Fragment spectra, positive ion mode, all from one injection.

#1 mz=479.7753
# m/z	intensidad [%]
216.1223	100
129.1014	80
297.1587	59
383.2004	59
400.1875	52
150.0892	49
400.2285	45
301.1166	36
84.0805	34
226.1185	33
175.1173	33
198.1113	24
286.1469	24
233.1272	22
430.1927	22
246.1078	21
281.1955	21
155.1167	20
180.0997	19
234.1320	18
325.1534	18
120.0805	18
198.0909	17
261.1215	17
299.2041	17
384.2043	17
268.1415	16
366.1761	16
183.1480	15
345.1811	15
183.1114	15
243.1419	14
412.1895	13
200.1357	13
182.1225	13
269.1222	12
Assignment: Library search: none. No formula scored well. Small ions: 84.0805 C5H10N+. Commonly read as 84.0805 (lysine or pipecolate immonium), though other structures fit. It comes off at 1.4 min.

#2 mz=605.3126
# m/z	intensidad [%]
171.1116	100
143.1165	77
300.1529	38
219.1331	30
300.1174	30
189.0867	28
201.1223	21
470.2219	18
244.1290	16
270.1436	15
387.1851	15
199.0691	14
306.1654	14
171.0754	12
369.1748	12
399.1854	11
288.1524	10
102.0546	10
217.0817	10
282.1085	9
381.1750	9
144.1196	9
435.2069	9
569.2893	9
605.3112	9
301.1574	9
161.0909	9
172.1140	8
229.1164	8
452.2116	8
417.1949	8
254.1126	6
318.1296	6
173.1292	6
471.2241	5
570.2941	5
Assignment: C25H45N6O11+; most likely C25H44N6O11 as [M+H]+. No structure assigned. (p = 0.84). It comes off at 1.4 min.
Annotated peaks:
- 102.0546 C4H8NO2+
- 173.1292 C8H17N2O2+
- 189.0867 C7H13N2O4+
- 219.1331 C9H19N2O4+
- 229.1164 C5H17N4O6+
- 244.1290 C10H18N3O4+
- 282.1085 C12H16N3O5+
- 300.1529 C8H22N5O7+
- 306.1654 C12H24N3O6+
- 452.2116 C19H34NO11+
- 569.2893 C25H41N6O9+ (2 H2O lost)
- 605.3112 precursor

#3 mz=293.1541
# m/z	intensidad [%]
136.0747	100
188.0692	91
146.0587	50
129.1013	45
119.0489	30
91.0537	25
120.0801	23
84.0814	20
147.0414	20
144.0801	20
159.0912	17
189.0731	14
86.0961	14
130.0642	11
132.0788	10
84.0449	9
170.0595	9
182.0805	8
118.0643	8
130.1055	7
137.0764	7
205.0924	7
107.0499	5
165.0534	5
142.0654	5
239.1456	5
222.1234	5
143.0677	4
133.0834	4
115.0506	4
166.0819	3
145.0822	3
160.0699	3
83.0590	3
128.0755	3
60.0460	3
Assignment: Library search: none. No formula scored well. Small ions: 142.0654 C10H8N+, 86.0961 C5H12N+, 84.0814 C5H10N+, 84.0449 C4H6NO+. Commonly read as 84.0814 (lysine or pipecolate immonium), though other structures fit. It comes off at 1.3 min.

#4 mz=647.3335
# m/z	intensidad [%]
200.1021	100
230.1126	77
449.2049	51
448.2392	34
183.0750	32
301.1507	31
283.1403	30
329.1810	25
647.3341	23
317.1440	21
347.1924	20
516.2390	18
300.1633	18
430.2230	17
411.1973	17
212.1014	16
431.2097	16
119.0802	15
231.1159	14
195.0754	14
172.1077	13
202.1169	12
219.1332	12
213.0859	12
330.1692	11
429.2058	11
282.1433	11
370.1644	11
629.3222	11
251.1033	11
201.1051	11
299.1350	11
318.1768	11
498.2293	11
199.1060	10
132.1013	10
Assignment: C26H47N8O11+; most likely C26H46N8O11 as [M+H]+. No structure assigned. This scan alone may not settle the call. (p = 0.84). It comes off at 1.3 min.
Annotated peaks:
- 132.1013 C6H14NO2+
- 172.1077 C7H14N3O2+
- 318.1768 C12H24N5O5+
- 370.1644 C16H24N3O7+
- 498.2293 C20H32N7O8+
- 516.2390 C20H34N7O9+
- 629.3222 C26H45N8O10+ (H2O lost)
- 647.3341 precursor
Possible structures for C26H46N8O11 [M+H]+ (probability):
- CC(C)CC(NC(=O)C(CO)NC(=O)C(CCC(N)=O)NC(=O)C(NC(=O)C(CCC(N)=O)NC(=O)C(C)N)C(C)O)C(=O)O (in silico) (16%)
- something else (84%)

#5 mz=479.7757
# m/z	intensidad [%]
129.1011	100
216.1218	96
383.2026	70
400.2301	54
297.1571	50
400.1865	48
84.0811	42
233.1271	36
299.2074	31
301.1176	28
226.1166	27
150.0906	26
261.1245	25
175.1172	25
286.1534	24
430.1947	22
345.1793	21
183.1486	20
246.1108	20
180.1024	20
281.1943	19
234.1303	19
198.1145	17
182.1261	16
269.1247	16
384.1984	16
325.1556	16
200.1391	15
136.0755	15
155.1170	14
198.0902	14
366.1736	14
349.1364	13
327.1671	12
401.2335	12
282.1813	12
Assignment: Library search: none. No formula scored well. Small ions: 84.0811 C5H10N+. Commonly read as 84.0811 (lysine or pipecolate immonium), though other structures fit. It comes off at 1.4 min.

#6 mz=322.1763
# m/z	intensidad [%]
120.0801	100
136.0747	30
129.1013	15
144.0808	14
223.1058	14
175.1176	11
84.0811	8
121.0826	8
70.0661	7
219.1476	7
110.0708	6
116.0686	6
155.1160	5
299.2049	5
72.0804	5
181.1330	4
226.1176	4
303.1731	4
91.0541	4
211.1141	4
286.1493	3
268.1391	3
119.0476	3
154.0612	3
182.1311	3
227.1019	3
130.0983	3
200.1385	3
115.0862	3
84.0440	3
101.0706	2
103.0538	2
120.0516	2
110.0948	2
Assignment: Tentatively Val-Phe-Gly, CC(C)C(N)C(=O)NC(Cc1ccccc1)C(=O)NCC(=O)O or a related isomer (C16H23N3O4, [M+H]+). This scan alone may not settle the call. (p = 0.60). It comes off at 1.3 min.
Annotated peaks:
- 70.0661 C4H8N+
- 72.0804 C4H10N+
- 84.0811 C5H10N+
- 110.0708 C5H8N3+
- 129.1013 C6H13N2O+
- 136.0747 C8H10NO+
- 144.0808 C10H10N+
- 181.1330 C10H17N2O+
- 226.1176 C10H16N3O3+ (C6H8O lost)
Possible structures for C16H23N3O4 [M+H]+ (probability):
- Val-Phe-Gly, CC(C)C(N)C(=O)NC(Cc1ccccc1)C(=O)NCC(=O)O (60%)
- something else (40%)

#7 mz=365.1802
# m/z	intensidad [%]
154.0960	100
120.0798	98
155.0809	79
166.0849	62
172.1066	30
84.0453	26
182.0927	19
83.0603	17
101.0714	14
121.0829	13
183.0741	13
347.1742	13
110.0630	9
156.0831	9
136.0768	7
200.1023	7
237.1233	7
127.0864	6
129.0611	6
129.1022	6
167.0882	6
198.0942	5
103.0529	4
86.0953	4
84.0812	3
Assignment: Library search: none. No formula scored well. Small ions: 101.0714 C4H9N2O+, 84.0453 C4H6NO+. Commonly read as 84.0453 (glutamate or glutamine fragment), though other structures fit. It comes off at 1.3 min.

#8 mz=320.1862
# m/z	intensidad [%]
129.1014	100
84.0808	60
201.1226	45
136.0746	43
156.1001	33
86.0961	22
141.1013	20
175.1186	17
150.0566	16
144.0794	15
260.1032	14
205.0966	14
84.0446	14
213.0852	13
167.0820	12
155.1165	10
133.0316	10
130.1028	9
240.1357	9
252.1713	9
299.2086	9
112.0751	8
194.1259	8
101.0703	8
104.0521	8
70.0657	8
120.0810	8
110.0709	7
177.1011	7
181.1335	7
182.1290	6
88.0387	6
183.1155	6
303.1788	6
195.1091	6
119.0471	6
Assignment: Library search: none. No formula scored well. Small ions: 101.0703 C4H9N2O+, 88.0387 C3H6NO2+, 86.0961 C5H12N+, 84.0808 C5H10N+, 84.0446 C4H6NO+, 70.0657 C4H8N+. Commonly read as 86.0961 (leucine or isoleucine immonium), 84.0808 (lysine or pipecolate immonium), though other structures fit. It comes off at 1.3 min.

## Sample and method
Sample origin: Mus musculus
Mass spectrometer: impact
Study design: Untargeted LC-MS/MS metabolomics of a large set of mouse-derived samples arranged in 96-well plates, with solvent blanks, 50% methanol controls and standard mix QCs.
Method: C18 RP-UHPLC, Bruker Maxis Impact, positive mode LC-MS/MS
Tags: GNPS, Metabolomics, mus musculus
Repository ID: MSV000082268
